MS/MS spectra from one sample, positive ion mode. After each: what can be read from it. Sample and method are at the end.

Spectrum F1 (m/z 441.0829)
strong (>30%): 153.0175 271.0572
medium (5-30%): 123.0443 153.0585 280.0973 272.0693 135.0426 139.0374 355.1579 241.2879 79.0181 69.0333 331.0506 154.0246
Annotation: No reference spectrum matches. Formula: undetermined. Fragments with one fitting formula: 123.0443 C7H7O2+, 79.0181 C5H3O+, 69.0333 C4H5O+. Retention time: 10.2 min.

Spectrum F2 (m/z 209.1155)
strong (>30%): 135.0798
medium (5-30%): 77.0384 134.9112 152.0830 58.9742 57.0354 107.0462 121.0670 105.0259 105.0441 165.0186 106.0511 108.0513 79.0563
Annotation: Likely formula C12H16O3 ([M+H]+, ion C12H17O3+). A better scan would help confirm this. (p = 0.78). Retention time: 10.5 min.
Peak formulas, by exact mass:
  77.0384 = C6H5+
  135.0798 = C9H11O+ loss of C3H6O2
  152.0830 = C9H12O2+•

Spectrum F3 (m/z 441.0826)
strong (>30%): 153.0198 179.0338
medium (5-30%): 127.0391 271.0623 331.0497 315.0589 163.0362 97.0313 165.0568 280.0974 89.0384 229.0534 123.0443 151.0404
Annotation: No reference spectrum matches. Formula: undetermined. Fragments with one fitting formula: 127.0391 C6H7O3+, 123.0443 C7H7O2+, 89.0384 C7H5+. Retention time: 10.6 min.

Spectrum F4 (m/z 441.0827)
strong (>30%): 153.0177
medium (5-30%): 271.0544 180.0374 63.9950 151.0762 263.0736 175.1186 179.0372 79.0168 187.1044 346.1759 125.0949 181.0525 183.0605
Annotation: Best ion formula, uncertain: C18H14ClF4N6O+. Some main peaks are unassigned, so the spectrum may be mixed. Retention time: 11.2 min.

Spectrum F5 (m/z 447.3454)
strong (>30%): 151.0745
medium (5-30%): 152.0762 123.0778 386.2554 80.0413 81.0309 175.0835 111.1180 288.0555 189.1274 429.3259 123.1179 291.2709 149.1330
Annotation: Likely formula C28H46O4 ([M+H]+, ion C28H47O4+). Class: Prenol lipids. (p = 0.78). Retention time: 11.3 min.
Chance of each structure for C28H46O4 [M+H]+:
  13'-Carboxy-gamma-tocopherol, Cc1c(O)cc2c(c1C)OC(C)(CCCC(C)CCCC(C)CCCC(C)C(=O)O)CC2: 0.21
  other: 0.79
Peak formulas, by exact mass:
  149.1330 = C11H17+
  151.0745 = C9H11O2+
  189.1274 = C13H17O+

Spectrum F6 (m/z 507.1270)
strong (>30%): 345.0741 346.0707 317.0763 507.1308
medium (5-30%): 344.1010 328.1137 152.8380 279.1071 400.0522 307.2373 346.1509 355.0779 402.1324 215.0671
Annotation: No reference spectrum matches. Formula: undetermined. Neutral losses: C6H10O5 to 345.0741. Retention time: 11.3 min.

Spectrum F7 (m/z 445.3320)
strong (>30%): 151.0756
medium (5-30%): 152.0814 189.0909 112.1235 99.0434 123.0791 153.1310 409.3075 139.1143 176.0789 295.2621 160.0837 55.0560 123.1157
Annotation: Composition C28H45O4+; not identified further. A better scan would help confirm this. (p = 0.90). Retention time: 11.4 min.
Peak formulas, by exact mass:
  99.0434 = C5H7O2+
  123.1157 = C9H15+
  151.0756 = C9H11O2+
  189.0909 = C12H13O2+
  295.2621 = C19H35O2+

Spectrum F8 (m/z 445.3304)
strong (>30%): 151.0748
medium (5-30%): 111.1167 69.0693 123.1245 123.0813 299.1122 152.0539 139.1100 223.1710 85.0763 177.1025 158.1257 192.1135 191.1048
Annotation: Best ion formula, uncertain: C28H45O4+. (p = 0.70). Retention time: 11.4 min.
Peak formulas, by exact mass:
  69.0693 = C5H9+
  111.1167 = C8H15+
  123.0813 = C8H11O+
  151.0748 = C9H11O2+

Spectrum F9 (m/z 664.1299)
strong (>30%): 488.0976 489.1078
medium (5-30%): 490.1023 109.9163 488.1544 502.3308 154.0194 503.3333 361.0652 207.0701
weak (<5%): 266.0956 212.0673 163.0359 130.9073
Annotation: Best ion formula, uncertain: C32H26NO15+. (p = 0.67). Retention time: 11.4 min.
Peak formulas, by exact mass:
  266.0956 = C20H12N+
  488.0976 = C26H18NO9+

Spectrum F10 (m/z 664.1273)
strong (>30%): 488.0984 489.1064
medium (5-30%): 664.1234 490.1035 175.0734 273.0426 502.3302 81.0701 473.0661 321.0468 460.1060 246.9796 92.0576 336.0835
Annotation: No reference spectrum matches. Formula: undetermined. Neutral losses: C6H8O6 to 488.0984. Fragments with one fitting formula: 81.0701 C6H9+. Retention time: 11.4 min.

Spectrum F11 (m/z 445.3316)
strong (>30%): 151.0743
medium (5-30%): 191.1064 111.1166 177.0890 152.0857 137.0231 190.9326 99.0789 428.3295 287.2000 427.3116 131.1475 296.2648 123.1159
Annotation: Best ion formula, uncertain: C28H45O4+. A better scan would help confirm this. (p = 0.80). Retention time: 11.5 min.
Peak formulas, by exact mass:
  111.1166 = C8H15+
  123.1159 = C9H15+
  137.0231 = C7H5O3+
  151.0743 = C9H11O2+
  191.1064 = C12H15O2+
  287.2000 = C19H27O2+
  428.3295 = C28H44O3+•

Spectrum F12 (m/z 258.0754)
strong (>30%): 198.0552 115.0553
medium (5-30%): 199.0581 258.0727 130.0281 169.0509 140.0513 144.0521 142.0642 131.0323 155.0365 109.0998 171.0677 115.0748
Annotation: Likely formula C14H11NO4 ([M+H]+, ion C14H12NO4+). A better scan would help confirm this. (p = 0.83). Retention time: 11.9 min.
Peak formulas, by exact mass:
  142.0642 = C10H8N+
  198.0552 = C12H8NO2+ loss of C2H4O2

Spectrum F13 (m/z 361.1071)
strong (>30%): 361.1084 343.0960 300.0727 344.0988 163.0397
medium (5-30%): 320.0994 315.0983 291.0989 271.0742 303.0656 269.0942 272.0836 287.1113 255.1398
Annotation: Composition C22H17O5+; not identified further. A better scan would help confirm this. Retention time: 11.9 min.

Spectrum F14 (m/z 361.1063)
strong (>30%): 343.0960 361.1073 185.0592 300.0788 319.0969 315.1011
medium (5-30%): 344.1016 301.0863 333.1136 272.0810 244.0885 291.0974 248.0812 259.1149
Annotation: Best ion formula, uncertain: C22H17O5+. (p = 0.89). Retention time: 12.0 min.
Chance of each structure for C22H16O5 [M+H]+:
  Cc1c(O)ccc2c1Oc1c(ccc(O)c1C)C21OC(=O)c2ccccc21: 0.14
  2-(3-hydroxy-6-oxoxanthen-9-yl)-4,5-dimethylbenzoic acid, Cc1cc(C(=O)O)c(-c2c3ccc(=O)cc-3oc3cc(O)ccc23)cc1C: 0.04
  Cc1cc2c(cc1O)Oc1cc(O)c(C)cc1C21OC(=O)c2ccccc21: 0.04
  other: 0.78
Peak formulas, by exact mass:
  185.0592 = C12H9O2+
  244.0885 = C18H12O+•
  300.0788 = C20H12O3+•
  301.0863 = C20H13O3+ loss of C2H4O2
  315.1011 = C21H15O3+ loss of CH2O2
  319.0969 = C20H15O4+ loss of C2H2O
  343.0960 = C22H15O4+ loss of H2O
  361.1073 = C22H17O5+ precursor

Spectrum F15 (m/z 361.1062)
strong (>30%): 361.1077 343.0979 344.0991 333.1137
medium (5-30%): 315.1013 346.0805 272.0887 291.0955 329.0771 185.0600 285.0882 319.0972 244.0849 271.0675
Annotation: Best ion formula, uncertain: C22H17O5+. Retention time: 12.0 min.

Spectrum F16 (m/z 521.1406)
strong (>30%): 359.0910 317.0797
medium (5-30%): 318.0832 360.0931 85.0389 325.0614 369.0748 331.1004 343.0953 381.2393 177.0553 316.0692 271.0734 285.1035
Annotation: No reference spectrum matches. Formula: undetermined. Neutral losses: C6H10O5 to 359.0910. Fragments with one fitting formula: 85.0389 C3H5N2O+. Retention time: 12.0 min.

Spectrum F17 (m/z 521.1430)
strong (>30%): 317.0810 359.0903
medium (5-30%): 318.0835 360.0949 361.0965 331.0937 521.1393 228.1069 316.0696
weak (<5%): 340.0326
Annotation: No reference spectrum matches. Formula: undetermined. Neutral losses: C6H10O5 to 359.0903. Retention time: 12.1 min.

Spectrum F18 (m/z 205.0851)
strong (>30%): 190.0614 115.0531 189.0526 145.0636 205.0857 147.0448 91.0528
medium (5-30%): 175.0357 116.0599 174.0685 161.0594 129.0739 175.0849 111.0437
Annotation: Composition C12H13O3+; not identified further. A better scan would help confirm this. Retention time: 12.1 min.

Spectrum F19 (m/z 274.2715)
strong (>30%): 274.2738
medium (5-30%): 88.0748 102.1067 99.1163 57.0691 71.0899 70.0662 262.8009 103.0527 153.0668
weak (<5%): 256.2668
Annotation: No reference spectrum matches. Formula: undetermined. Fragments with one fitting formula: 57.0691 C4H9+. Retention time: 12.1 min.

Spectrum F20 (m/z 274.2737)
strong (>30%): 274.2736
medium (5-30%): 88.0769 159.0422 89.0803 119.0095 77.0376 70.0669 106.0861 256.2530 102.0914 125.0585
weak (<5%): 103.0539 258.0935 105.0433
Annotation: Best ion formula, uncertain: C16H36NO2+. Retention time: 12.1 min.

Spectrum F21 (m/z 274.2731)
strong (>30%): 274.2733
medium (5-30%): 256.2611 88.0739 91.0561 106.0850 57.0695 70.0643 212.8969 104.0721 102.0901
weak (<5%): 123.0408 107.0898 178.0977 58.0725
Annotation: Composition C16H36NO2+; not identified further. Retention time: 12.1 min.

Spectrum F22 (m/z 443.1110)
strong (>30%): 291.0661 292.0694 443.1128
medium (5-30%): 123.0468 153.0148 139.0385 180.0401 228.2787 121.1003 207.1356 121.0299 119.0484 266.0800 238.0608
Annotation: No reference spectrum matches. Formula: undetermined. Retention time: 12.3 min.

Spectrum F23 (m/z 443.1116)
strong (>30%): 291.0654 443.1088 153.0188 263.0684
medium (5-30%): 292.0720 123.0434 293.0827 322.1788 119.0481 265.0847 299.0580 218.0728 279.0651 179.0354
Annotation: Best ion formula, uncertain: C26H19O7+. (p = 0.59). Retention time: 12.3 min.
Chance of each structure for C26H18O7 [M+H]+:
  COc1cc(C2CC(=O)Oc3ccc4c(=O)c(-c5ccccc5)coc4c32)cc2c1OCO2: 0.13
  COc1cc(C2CC(=O)Oc3ccc4c(c32)OC(=Cc2ccccc2)C4=O)cc2c1OCO2: 0.04
  other: 0.83
Peak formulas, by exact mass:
  119.0481 = C8H7O+
  123.0434 = C7H7O2+
  153.0188 = C7H5O4+
  265.0847 = C17H13O3+
  279.0651 = C17H11O4+
  291.0654 = C18H11O4+
  292.0720 = C18H12O4+•
  443.1088 = C26H19O7+ precursor

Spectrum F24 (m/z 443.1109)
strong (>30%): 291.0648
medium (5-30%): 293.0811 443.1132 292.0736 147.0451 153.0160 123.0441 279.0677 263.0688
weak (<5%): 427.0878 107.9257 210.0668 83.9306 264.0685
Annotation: Best ion formula, uncertain: C26H19O7+. (p = 0.53). Retention time: 12.4 min.
Peak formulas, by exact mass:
  123.0441 = C7H7O2+
  291.0648 = C18H11O4+
  292.0736 = C18H12O4+•
  293.0811 = C18H13O4+
  443.1132 = C26H19O7+ precursor

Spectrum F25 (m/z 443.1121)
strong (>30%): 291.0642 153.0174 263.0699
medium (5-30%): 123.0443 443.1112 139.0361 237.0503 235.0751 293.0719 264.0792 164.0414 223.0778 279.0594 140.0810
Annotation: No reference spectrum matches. Formula: undetermined. Fragments with one fitting formula: 140.0810 C6H10N3O+, 123.0443 C7H7O2+. Retention time: 12.4 min.

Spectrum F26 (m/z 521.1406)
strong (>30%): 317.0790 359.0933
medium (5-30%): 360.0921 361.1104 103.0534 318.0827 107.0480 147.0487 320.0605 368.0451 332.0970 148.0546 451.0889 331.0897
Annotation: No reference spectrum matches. Formula: undetermined. Fragments with one fitting formula: 103.0534 C8H7+. Retention time: 12.4 min.

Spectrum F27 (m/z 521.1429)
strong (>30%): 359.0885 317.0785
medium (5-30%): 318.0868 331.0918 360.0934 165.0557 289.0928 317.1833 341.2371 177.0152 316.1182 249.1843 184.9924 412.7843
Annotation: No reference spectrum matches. Formula: undetermined. Retention time: 12.4 min.

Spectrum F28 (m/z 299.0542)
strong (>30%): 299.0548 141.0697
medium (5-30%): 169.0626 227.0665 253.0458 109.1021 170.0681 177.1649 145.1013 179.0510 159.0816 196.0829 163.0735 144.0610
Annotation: Best ion formula, uncertain: C16H11O6+. A better scan would help confirm this. Retention time: 12.6 min.

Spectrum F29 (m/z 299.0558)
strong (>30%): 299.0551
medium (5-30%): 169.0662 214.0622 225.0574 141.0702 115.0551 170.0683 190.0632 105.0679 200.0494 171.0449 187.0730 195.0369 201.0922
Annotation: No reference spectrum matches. Formula: undetermined. Neutral losses: C2H2O3 to 225.0574. Fragments with one fitting formula: 141.0702 C11H9+. Retention time: 12.6 min.

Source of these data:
Instrument: Bruker Daltonics maXis series
Run type: pooled QC
Method: concentrated injection, positive mode
Study: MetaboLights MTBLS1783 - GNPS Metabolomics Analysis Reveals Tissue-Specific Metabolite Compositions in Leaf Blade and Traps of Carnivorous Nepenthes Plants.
Keywords: GNPS Metabolomics MetaboLights
